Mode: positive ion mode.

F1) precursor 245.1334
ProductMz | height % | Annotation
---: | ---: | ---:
57.0340 | 7 | 
57.0705 | 6 | C4H9+
58.0655 | 6 | 
62.0606 | 4 | 
81.0701 | 6 | C6H9+
83.0857 | 6 | 
91.0543 | 16 | C7H7+
97.1013 | 18 | 
107.0851 | 6 | C8H11+
109.1013 | 4 | 
115.0545 | 5 | C9H7+
117.0700 | 44 | C9H9+
121.1011 | 7 | 
125.0962 | 17 | 
129.0699 | 28 | C10H9+
141.0694 | 15 | C11H9+
149.0339 | 4 | 
151.1743 | 4 | 
167.0852 | 25 | C13H11+ (loss of C6H6)
167.1072 | 6 | 
189.1117 | 5 | 
215.0860 | 16 | C17H11+ (loss of C2H6)
216.0943 | 21 | C17H12+•
217.1011 | 36 | C17H13+ (loss of C2H4)
227.1279 | 7 | 
230.1081 | 22 | C18H14+•
245.1330 | 100 | precursor
ID: Best ion formula, uncertain: C19H17+. This scan alone may not settle the call. Confidence 0.77. RT 4.7 min.

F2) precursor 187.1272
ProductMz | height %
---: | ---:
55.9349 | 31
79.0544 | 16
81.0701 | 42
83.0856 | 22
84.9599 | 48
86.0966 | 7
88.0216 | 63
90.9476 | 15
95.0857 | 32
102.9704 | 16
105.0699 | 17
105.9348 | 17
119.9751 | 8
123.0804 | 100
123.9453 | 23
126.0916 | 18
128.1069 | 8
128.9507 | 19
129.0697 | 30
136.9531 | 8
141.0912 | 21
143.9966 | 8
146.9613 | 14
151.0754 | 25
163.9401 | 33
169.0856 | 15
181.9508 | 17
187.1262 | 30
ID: Best ion formula, uncertain: C9H19N2S+. The call may need more than this one scan. Some main peaks are unassigned, so the spectrum may be mixed. RT 2.2 min.

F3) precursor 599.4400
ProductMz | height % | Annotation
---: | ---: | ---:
57.0340 | 5 | C3H5O+
59.0496 | 100 | C3H7O+
117.0907 | 24 | C6H13O2+
175.1328 | 12 | C9H19O3+
ID: Likely PPG (10), CC(O)COC(C)COC(C)COC(C)COC(C)COC(C)COC(C)COC(C)COC(C)COC(C)CO (C30H62O11, [M+H]+). Confidence 0.72. RT 4.5 min.
Candidates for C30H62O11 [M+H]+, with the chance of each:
- PPG (10), CC(O)COC(C)COC(C)COC(C)COC(C)COC(C)COC(C)COC(C)COC(C)COC(C)CO 72%
- CC(O)COC(C)COC(C)COC(C)COC(C)COCC(C)OCC(C)OCC(C)OCC(C)OCC(C)O 5%
- other 23%

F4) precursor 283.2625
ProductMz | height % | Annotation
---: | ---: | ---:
55.0549 | 16 | C4H7+
57.0704 | 97 | C4H9+
69.0702 | 89 | C5H9+
71.0860 | 66 | C5H11+
81.0700 | 66 | C6H9+
83.0856 | 80 | C6H11+
85.1011 | 23 | C6H13+
89.0597 | 100 | 
93.0701 | 50 | C7H9+
95.0855 | 84 | C7H11+
97.0647 | 27 | C6H9O+
97.1012 | 69 | C7H13+
99.0441 | 21 | C5H7O2+
107.0855 | 31 | C8H11+
109.1012 | 51 | C8H13+
121.1010 | 60 | C9H13+
123.1169 | 18 | C9H15+
125.0961 | 19 | C8H13O+
133.0857 | 31 | 
135.0798 | 17 | 
135.1167 | 69 | C10H15+
139.1117 | 52 | C9H15O+
149.1329 | 31 | C11H17+
163.1485 | 20 | 
205.1215 | 19 | 
232.9280 | 20 | 
247.2421 | 50 | C18H31+ (loss of 2 H2O)
261.0406 | 23 | 
ID: Likely formula C18H34O2 ([M+H]+, ion C18H35O2+). Confidence 0.78. RT 2.6 min.

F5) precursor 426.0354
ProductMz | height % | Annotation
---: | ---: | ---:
90.9466 | 5 | 
108.0444 | 21 | C6H6NO+
123.1167 | 5 | 
156.0114 | 100 | C6H6NO2S+
156.0818 | 7 | C11H10N+
231.9118 | 5 | 
232.9285 | 24 | 
250.9391 | 21 | 
329.0257 | 44 | C10H11N5O4S2+•
362.8867 | 6 | 
384.4677 | 5 | 
426.0344 | 6 | precursor
ID: Best ion formula, uncertain: C15H16N5O4S3+. Confidence 0.51. RT 3.3 min.

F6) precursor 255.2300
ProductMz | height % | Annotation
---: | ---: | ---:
55.0548 | 26 | C4H7+
57.0704 | 55 | C4H9+
67.0547 | 9 | C5H7+
69.0703 | 41 | C5H9+
71.0859 | 33 | C5H11+
81.0700 | 26 | C6H9+
83.0857 | 39 | C6H11+
85.1013 | 16 | C6H13+
89.0598 | 20 | 
91.0886 | 25 | 
93.0701 | 18 | C7H9+
95.0854 | 31 | C7H11+
97.0886 | 47 | 
97.1014 | 21 | C7H13+
107.0857 | 23 | C8H11+
109.1012 | 34 | C8H13+
111.1166 | 10 | C8H15+
121.1012 | 21 | C9H13+
123.1170 | 11 | C9H15+
130.1592 | 57 | 
133.0860 | 9 | 
135.1169 | 22 | C10H15+
149.1325 | 8 | 
212.2368 | 10 | 
214.2533 | 9 | 
219.2118 | 10 | C16H27+ (loss of 2 H2O)
235.2295 | 100 | 
237.1849 | 9 | 
ID: Ion formula C16H31O2+; adduct and structure open. Confidence 1.00. RT 5.2 min.

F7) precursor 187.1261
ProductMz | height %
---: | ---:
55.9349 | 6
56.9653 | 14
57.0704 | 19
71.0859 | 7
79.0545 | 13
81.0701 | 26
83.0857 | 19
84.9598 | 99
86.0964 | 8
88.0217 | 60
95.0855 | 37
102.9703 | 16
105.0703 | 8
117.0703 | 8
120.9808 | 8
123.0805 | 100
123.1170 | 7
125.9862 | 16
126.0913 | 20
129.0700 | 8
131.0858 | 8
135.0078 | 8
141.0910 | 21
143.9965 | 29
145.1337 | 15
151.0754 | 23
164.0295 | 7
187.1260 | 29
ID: Best ion formula, uncertain: C9H19N2S+. The call may need more than this one scan. Some main peaks are unassigned, so the spectrum may be mixed. RT 4.5 min.

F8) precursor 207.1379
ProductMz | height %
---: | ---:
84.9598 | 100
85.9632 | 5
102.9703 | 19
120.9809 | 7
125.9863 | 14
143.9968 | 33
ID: Best ion formula, uncertain: C13H19O2+. The call may need more than this one scan. Some main peaks are unassigned, so the spectrum may be mixed. RT 4.7 min.

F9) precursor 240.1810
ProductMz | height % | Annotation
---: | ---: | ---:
57.0704 | 11 | C4H9+
69.0702 | 9 | C5H9+
71.0859 | 7 | C5H11+
81.0701 | 10 | C6H9+
83.0855 | 11 | C6H11+
85.0649 | 7 | C5H9O+
89.0598 | 100 | C4H9O2+
93.0699 | 9 | C7H9+
95.0856 | 8 | C7H11+
97.1007 | 6 | C7H13+
99.0442 | 10 | C5H7O2+
107.0855 | 12 | C8H11+
109.0647 | 7 | C7H9O+
111.0806 | 6 | C7H11O+
133.0857 | 45 | 
141.8533 | 6 | 
176.9017 | 7 | 
181.0480 | 8 | 
194.9440 | 14 | 
195.1225 | 32 | C8H19O5+ (loss of C2H7N)
200.0667 | 9 | 
217.9601 | 16 | 
221.1187 | 8 | 
234.9606 | 8 | 
ID: Tentatively 3,6,9,12-Tetraoxatetradecan-1-ol, CCOCCOCCOCCOCCO (C10H22O5, [M+NH4]+). Confidence 0.66. RT 1.4 min.
Candidates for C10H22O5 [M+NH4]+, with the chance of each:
- 3,6,9,12-Tetraoxatetradecan-1-ol, CCOCCOCCOCCOCCO 66%
- other 34%

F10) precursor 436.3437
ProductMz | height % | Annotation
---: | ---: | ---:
57.0705 | 7 | C4H9+
71.0859 | 14 | C5H11+
87.8681 | 6 | 
105.8825 | 7 | 
140.0683 | 10 | 
149.0233 | 100 | C8H5O3+
167.0337 | 7 | C8H7O4+
353.1048 | 6 | 
ID: Likely formula C26H42O4 ([M+NH4]+, ion C26H46NO4+). Confidence 0.91. RT 2.6 min.
Candidates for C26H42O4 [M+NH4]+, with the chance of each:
- Dinonyl phthalate, CCCCCCCCCOC(=O)c1ccccc1C(=O)OCCCCCCCCC 11%
- Octyl decyl phthalate, CCCCCCCCCCOC(=O)c1ccccc1C(=O)OCCCCCCCC 5%
- 1-O-heptyl 2-O-undecyl benzene-1,2-dicarboxylate, CCCCCCCCCCCOC(=O)c1ccccc1C(=O)OCCCCCCC 4%
- bis(2-ethylheptyl) benzene-1,2-dicarboxylate, CCCCCC(CC)COC(=O)c1ccccc1C(=O)OCC(CC)CCCCC 3%
- other 77%

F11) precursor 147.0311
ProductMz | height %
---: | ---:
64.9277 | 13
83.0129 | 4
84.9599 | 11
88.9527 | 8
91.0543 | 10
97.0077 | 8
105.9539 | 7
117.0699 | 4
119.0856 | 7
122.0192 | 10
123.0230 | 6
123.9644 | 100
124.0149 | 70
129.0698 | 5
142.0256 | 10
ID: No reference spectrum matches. No confident formula. RT 2.7 min.

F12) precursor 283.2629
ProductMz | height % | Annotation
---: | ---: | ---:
55.0549 | 12 | C4H7+
57.0704 | 55 | C4H9+
67.0545 | 12 | C5H7+
69.0703 | 51 | C5H9+
71.0859 | 42 | C5H11+
81.0701 | 39 | C6H9+
83.0858 | 46 | C6H11+
85.1015 | 24 | C6H13+
89.0598 | 100 | 
93.0701 | 27 | C7H9+
95.0855 | 47 | C7H11+
97.0648 | 22 | C6H9O+
97.1014 | 41 | C7H13+
99.0439 | 19 | C5H7O2+
107.0855 | 12 | C8H11+
109.1014 | 24 | C8H13+
111.0805 | 22 | C7H11O+
111.1170 | 11 | C8H15+
121.1014 | 31 | C9H13+
133.0861 | 36 | 
135.1168 | 32 | C10H15+
139.1116 | 21 | C9H15O+
149.1326 | 24 | C11H17+
153.1275 | 11 | C10H17O+
167.1431 | 10 | C11H19O+
239.1494 | 30 | 
247.2412 | 11 | C18H31+ (loss of 2 H2O)
265.2531 | 10 | C18H33O+ (loss of H2O)
ID: Likely formula C18H34O2 ([M+H]+, ion C18H35O2+). Confidence 0.79. RT 1.5 min.

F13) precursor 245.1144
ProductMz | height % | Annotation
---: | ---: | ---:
55.0547 | 8 | C4H7+
61.9305 | 7 | 
67.0546 | 9 | C5H7+
69.0341 | 6 | C4H5O+
69.0701 | 7 | C5H9+
81.0701 | 12 | C6H9+
83.0859 | 11 | C6H11+
84.9598 | 8 | 
97.1011 | 26 | C7H13+
107.0857 | 8 | C8H11+
125.0962 | 40 | C8H13O+
129.0700 | 16 | C10H9+
135.1167 | 8 | C10H15+
189.1122 | 14 | 
198.9745 | 7 | 
217.1013 | 8 | 
227.1277 | 13 | 
245.1137 | 100 | precursor
ID: Best ion formula, uncertain: C13H18NaO3+. Another ion of the same compound would help confirm this. Confidence 0.90. RT 3.5 min.

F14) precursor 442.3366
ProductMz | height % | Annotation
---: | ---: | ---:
59.0496 | 100 | C3H7O+
79.0617 | 5 | 
86.9899 | 6 | 
103.8515 | 5 | 
117.0910 | 32 | C6H13O2+
175.1335 | 13 | C9H19O3+
232.9280 | 14 | 
250.9377 | 9 | 
396.0791 | 7 | 
ID: Likely PPG (7), CC(O)COC(C)COC(C)COC(C)COC(C)COC(C)COC(C)CO (C21H44O8, [M+NH4]+). Class: Organooxygen compounds. Confidence 0.82. RT 3.9 min.
Candidates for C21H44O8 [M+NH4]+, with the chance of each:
- PPG (7), CC(O)COC(C)COC(C)COC(C)COC(C)COC(C)COC(C)CO 82%
- CC(O)COCC(C)OCC(C)OCC(C)OCC(C)OCC(C)OCC(C)O 3%
- other 15%

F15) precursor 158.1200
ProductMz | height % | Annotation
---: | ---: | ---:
55.0547 | 9 | C4H7+
55.9350 | 7 | 
56.9653 | 6 | 
69.0703 | 24 | C5H9+ (loss of C3H7NO2)
77.1121 | 5 | 
81.0705 | 5 | C6H9+ (loss of C2H7NO2)
83.0857 | 9 | C6H11+ (loss of C2H5NO2)
88.1235 | 4 | 
90.9767 | 21 | 
91.0543 | 19 | C7H7+ (loss of CH9NO2)
92.9345 | 4 | 
95.0855 | 10 | C7H11+ (loss of CH5NO2)
97.0076 | 6 | 
97.0648 | 97 | C6H9O+ (loss of C2H7NO)
97.1013 | 8 | C7H13+ (loss of CH3NO2)
102.0915 | 8 | C5H12NO+ (loss of C3H4O)
112.0757 | 9 | C6H10NO+ (loss of C2H6O)
113.0592 | 5 | C6H9O2+ (loss of C2H7N)
117.0700 | 7 | 
117.9595 | 9 | 
125.0025 | 10 | 
128.9506 | 9 | 
129.0704 | 33 | 
131.0853 | 46 | 
140.1077 | 6 | C8H14NO+ (loss of H2O)
141.0908 | 17 | C8H13O2+ (loss of NH3)
146.9615 | 6 | 
158.1176 | 100 | precursor
ID: Best ion formula, uncertain: C8H16NO2+. Confidence 0.88. RT 5.0 min.

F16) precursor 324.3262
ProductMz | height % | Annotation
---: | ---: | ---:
55.0548 | 16 | C4H7+
57.0704 | 37 | C4H9+
59.0497 | 15 | C3H7O+
60.0450 | 5 | C2H6NO+
69.0702 | 32 | C5H9+
71.0859 | 23 | C5H11+
81.0701 | 17 | C6H9+
83.0855 | 41 | C6H11+
85.1013 | 27 | C6H13+
87.0442 | 100 | 
91.0542 | 13 | C7H7+
95.0856 | 17 | C7H11+
97.1012 | 30 | C7H13+
105.0337 | 14 | 
107.0852 | 6 | C8H11+
109.1014 | 7 | C8H13+
111.1166 | 14 | C8H15+
117.0697 | 16 | 
125.1329 | 7 | C9H17+
129.0702 | 6 | 
131.0856 | 6 | 
179.0854 | 34 | 
209.1175 | 6 | 
237.1118 | 6 | 
242.2837 | 6 | C16H36N+ (loss of C5H6O)
265.2542 | 5 | 
282.3162 | 25 | C19H40N+ (loss of C2H2O)
324.3260 | 60 | precursor
ID: Best ion formula, uncertain: C21H42NO+. Another ion of the same compound would help confirm this. Confidence 0.87. RT 5.2 min.

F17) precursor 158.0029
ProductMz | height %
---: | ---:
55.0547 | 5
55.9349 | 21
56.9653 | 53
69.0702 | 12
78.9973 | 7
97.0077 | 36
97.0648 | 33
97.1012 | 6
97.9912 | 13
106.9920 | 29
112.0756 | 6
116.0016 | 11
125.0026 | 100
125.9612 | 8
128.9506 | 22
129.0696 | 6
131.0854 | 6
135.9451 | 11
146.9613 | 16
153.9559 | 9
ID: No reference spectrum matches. No confident formula. RT 3.2 min.

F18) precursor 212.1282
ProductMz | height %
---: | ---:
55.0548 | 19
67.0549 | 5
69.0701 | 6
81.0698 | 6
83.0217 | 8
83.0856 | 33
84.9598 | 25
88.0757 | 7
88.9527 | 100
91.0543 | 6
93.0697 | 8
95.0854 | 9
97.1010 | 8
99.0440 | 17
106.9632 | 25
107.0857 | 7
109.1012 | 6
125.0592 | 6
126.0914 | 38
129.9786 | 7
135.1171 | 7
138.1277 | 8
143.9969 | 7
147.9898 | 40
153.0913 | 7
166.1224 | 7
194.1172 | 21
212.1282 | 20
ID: Best ion formula, uncertain: C11H18NO3+. Some main peaks are unassigned, so the spectrum may be mixed. RT 3.6 min.

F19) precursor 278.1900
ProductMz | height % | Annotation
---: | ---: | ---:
51.0120 | 5 | 
80.9483 | 10 | 
84.9600 | 13 | 
91.0543 | 33 | C7H7+
105.0698 | 28 | C8H9+
117.0701 | 41 | C9H9+
123.0803 | 6 | 
129.0274 | 9 | 
135.0376 | 7 | 
139.9035 | 7 | 
149.0241 | 22 | 
191.0850 | 9 | C15H11+ (loss of C5H13N)
213.9223 | 41 | 
214.9202 | 7 | 
233.1327 | 35 | C18H17+ (loss of C2H7N)
236.9195 | 7 | 
278.1904 | 100 | precursor
ID: Ion formula C20H24N+; adduct and structure open. Class: Dibenzocycloheptenes. Confidence 1.00. RT 1.6 min.

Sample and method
Mass spectrometer: Q Exactive
Method: C18 positive ESI, Q Exactive
Run type: blank
Title: Amerindians UrbanizationGradient
